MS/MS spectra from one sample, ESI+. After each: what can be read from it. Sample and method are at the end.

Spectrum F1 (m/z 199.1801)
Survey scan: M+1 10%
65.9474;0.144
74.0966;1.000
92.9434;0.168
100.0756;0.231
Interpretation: C11H23N2O+; most likely C11H22N2O as [M+H]+. No structure assigned. Likely class: Organic carbonic acids and derivatives. Eluted at 13.7 min. CE 50.
Fragment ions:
- 74.0966 C4H12N+
- 100.0756 C5H10NO+ (C6H13N lost)
Ranked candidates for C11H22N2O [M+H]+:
- 3-cyclohexyl-1,1-diethylurea, CCN(CC)C(=O)NC1CCCCC1, p=0.26
- something else, p=0.74

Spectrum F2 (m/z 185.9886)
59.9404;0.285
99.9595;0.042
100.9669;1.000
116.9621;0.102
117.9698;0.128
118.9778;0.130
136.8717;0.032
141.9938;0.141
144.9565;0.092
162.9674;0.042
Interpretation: Likely inorganic or metal-containing ion. The spectrum may be mixed. Eluted at 13.7 min. CE 50.

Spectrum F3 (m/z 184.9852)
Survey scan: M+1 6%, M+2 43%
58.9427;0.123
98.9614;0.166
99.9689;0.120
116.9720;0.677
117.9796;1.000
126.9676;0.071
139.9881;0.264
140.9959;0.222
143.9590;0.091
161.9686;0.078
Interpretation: Likely inorganic or metal-containing ion. Eluted at 13.7 min. CE 50.

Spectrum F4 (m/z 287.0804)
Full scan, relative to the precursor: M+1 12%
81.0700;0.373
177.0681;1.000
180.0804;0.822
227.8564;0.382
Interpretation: Ion formula probably C9H21O6P2+. This scan alone may not settle the call. Eluted at 13.7 min. CE 50.
Fragment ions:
- 81.0700 C6H9+
- 177.0681 C7H14O3P+
Ranked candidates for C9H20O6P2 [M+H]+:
- CCC1(COP(C)(=O)OC)COP(C)(=O)OC1, p=0.32
- something else, p=0.68

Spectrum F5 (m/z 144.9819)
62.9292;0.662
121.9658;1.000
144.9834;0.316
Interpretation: Likely inorganic or metal-containing ion. The spectrum may be mixed. Eluted at 13.7 min. CE 50.

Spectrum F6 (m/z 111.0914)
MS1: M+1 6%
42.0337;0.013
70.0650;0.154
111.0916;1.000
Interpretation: Ion formula C6H11N2+; adduct and structure open. This scan alone may not settle the call. Eluted at 13.7 min. CE 50.
Fragment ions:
- 42.0337 C2H4N+ (C4H7N lost)
- 70.0650 C4H8N+ (C2H3N lost)
- 111.0916 C6H11N2+ precursor

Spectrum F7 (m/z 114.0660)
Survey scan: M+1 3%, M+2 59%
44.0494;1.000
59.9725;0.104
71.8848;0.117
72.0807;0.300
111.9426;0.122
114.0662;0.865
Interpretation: Ion formula probably C4H8N3O+. Eluted at 13.7 min. CE 50.
Fragment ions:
- 44.0494 C2H6N+ (C2H2N2O lost)
- 114.0662 C4H8N3O+ precursor
Ranked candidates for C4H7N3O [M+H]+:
- Creatinine, CN1CC(=O)NC1=N, p=0.26
- something else, p=0.74

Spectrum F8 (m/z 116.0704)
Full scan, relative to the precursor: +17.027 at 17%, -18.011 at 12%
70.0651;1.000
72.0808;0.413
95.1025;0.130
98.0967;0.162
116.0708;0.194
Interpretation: C5H10NO2+; most likely C5H9NO2 as [M+H]+. No structure assigned. Eluted at 13.7 min. CE 50.
Fragment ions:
- 70.0651 C4H8N+ (CH2O2 lost)
- 72.0808 C4H10N+ (CO2 lost)
- 116.0708 C5H10NO2+ precursor
Ranked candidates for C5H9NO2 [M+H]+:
- Proline, O=C(O)C1CCCN1, p=0.26
- something else, p=0.74

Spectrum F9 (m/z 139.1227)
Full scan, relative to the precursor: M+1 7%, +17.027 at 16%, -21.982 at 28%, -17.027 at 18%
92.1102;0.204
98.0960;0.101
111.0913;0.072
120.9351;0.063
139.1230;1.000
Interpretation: Ion formula probably C8H15N2+. Eluted at 13.7 min. CE 50.

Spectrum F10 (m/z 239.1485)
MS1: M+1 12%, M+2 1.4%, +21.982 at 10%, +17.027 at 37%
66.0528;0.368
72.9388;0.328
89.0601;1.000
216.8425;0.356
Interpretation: Ion formula C10H23O6+; adduct and structure open. This scan alone may not settle the call. Some main peaks are unassigned, so the spectrum may be mixed. Eluted at 13.7 min. CE 50.

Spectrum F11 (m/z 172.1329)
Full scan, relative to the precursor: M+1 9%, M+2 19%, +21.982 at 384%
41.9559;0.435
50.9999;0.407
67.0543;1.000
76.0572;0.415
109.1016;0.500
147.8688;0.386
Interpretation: Ion formula C9H18NO2+; adduct and structure open. Some main peaks are unassigned, so the spectrum may be mixed. Eluted at 13.7 min. CE 50.

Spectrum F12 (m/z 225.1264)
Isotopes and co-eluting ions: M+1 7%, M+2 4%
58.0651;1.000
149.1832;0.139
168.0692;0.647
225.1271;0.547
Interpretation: Ion formula probably C8H21N2O3S+. Eluted at 13.8 min. CE 50.
Fragment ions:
- 58.0651 C3H8N+
- 168.0692 C5H14NO3S+ (C3H7N lost)
- 225.1271 C8H21N2O3S+ precursor

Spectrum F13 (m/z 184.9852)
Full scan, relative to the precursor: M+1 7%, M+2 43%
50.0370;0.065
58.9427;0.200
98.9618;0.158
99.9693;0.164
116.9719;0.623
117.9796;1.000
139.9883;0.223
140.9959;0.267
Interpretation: Likely inorganic or metal-containing ion. Eluted at 13.8 min. CE 50.

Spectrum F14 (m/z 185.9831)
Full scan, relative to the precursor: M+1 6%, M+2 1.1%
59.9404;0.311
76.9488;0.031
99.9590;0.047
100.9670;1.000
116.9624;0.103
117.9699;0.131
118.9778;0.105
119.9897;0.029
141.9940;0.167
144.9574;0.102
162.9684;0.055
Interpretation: Likely inorganic or metal-containing ion. Eluted at 13.7 min. CE 50.

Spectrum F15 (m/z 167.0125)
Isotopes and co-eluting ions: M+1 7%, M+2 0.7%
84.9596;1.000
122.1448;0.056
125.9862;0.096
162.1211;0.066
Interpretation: Likely inorganic or metal-containing ion. Eluted at 13.7 min. CE 50.

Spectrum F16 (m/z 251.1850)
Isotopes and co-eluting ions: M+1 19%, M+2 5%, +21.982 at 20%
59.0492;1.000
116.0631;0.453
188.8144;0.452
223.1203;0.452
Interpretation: Ion formula probably C12H27O5+. This scan alone may not settle the call. Eluted at 13.7 min. CE 50.

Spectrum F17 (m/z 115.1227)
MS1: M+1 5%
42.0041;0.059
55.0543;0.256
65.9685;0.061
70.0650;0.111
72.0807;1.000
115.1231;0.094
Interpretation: C6H15N2+; most likely C6H14N2 as [M+H]+. No structure assigned. Eluted at 13.7 min. CE 50.
Fragment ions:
- 55.0543 C4H7+ (C2H8N2 lost)
- 70.0650 C4H8N+ (C2H7N lost)
- 72.0807 C4H10N+ (C2H5N lost)
- 115.1231 C6H15N2+ precursor
Ranked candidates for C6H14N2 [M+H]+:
- 2,4,5-trimethylimidazolidine, CC1NC(C)C(C)N1, p=0.05
- 2-methyl-1,3-diazepane, CC1NCCCCN1, p=0.04
- N'-ethenylbutane-1,4-diamine, C=CNCCCCN, p=0.04
- 2-(aziridin-1-yl)-2-methylpropan-1-amine, CC(C)(CN)N1CC1, p=0.03
- something else, p=0.84

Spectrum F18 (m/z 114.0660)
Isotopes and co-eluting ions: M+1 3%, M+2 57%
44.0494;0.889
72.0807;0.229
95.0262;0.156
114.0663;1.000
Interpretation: C4H8N3O+; most likely C4H7N3O as [M+H]+. No structure assigned. Eluted at 13.8 min. CE 50.
Fragment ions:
- 44.0494 C2H6N+ (C2H2N2O lost)
- 114.0663 C4H8N3O+ precursor
Ranked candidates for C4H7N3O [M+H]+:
- Creatinine, CN1CC(=O)NC1=N, p=0.26
- something else, p=0.74

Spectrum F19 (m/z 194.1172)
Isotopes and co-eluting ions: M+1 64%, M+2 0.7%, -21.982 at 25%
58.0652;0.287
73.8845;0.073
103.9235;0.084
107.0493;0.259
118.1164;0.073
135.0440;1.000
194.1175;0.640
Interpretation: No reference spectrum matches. No formula scored well. Mass differences fit C3H9N to 135.0440. Eluted at 13.8 min. CE 50.

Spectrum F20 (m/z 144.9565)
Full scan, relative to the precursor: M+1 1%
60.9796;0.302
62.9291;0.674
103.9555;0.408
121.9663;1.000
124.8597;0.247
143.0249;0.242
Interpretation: Likely inorganic or metal-containing ion. Eluted at 13.7 min. CE 50.

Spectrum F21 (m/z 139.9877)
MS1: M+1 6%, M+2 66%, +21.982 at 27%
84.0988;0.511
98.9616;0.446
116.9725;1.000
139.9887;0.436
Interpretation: Likely inorganic or metal-containing ion. This scan alone may not settle the call. Eluted at 13.7 min. CE 50.

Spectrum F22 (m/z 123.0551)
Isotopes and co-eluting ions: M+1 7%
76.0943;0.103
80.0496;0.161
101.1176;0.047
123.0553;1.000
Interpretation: C6H7N2O+; most likely C6H6N2O as [M+H]+. No structure assigned. Eluted at 13.8 min. CE 50.
Fragment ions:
- 80.0496 C5H6N+ (HNCO lost)
- 123.0553 C6H7N2O+ precursor
Ranked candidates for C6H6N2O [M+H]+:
- Nicotinamide, NC(=O)c1cccnc1, p=0.32
- Isonicotinamide, NC(=O)c1ccncc1, p=0.10
- 4H-pyrrolo[1,2-e][1,2,5]oxadiazine, C1=NOc2cccn2C1, p=0.06
- something else, p=0.52

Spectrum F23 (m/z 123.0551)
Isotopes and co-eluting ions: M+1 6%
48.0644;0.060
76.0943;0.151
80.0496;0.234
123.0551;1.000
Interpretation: C6H7N2O+; most likely C6H6N2O as [M+H]+. No structure assigned. Eluted at 13.7 min. CE 50.
Fragment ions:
- 80.0496 C5H6N+ (HNCO lost)
- 123.0551 C6H7N2O+ precursor
Ranked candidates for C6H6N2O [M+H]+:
- Nicotinamide, NC(=O)c1cccnc1, p=0.32
- Isonicotinamide, NC(=O)c1ccncc1, p=0.10
- 4H-pyrrolo[1,2-e][1,2,5]oxadiazine, C1=NOc2cccn2C1, p=0.08
- something else, p=0.50

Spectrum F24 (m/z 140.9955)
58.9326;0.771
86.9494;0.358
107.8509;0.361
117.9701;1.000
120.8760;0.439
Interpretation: Likely inorganic or metal-containing ion. Eluted at 13.7 min. CE 50.

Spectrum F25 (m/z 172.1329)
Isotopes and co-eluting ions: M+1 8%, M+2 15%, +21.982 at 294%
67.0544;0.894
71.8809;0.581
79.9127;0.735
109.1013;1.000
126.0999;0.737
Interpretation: Ion formula C9H18NO2+; adduct and structure open. Some main peaks are unassigned, so the spectrum may be mixed. Eluted at 13.8 min. CE 50.

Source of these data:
Mass spectrometer: Thermo Orbitrap Exploris 240
Run type: blank
Data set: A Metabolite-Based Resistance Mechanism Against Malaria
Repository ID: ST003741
